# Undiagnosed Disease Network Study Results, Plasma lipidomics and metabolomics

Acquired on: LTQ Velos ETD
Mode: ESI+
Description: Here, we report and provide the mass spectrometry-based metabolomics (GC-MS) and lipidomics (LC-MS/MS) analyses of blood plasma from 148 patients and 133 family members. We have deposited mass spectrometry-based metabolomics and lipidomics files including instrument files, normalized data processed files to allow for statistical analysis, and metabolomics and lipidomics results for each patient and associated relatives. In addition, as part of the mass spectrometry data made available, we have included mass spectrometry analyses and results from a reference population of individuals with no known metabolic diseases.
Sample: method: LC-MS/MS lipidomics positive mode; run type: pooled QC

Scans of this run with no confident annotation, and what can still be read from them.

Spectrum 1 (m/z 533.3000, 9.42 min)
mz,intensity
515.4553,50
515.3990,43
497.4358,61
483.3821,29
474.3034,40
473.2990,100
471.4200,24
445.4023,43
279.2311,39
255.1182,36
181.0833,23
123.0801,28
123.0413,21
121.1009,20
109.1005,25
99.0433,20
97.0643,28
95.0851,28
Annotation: Fragments with one fitting formula: 123.0801 C8H11O+, 121.1009 C9H13+, 109.1005 C8H13+, 97.0643 C6H9O+, 95.0851 C7H11+. No formula scored well. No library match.

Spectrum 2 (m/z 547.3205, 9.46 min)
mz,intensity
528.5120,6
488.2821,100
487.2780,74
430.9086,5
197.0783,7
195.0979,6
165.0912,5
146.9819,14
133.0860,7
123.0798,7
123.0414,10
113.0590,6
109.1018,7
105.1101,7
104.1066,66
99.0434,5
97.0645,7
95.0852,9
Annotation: Fragments with one fitting formula: 133.0860 C6H13O3+, 123.0798 C8H11O+, 113.0590 C6H9O2+, 104.1066 C5H14NO+, 97.0645 C6H9O+, 95.0852 C7H11+. Often a marker: 104.1066 (choline); isomers are possible. No formula scored well. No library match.

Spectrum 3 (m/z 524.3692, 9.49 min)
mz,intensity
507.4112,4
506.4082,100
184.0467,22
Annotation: Ion formula C26H55NO7P+; adduct and structure open. This scan alone may not settle the call. Much of the strong signal is not assigned to this ion.
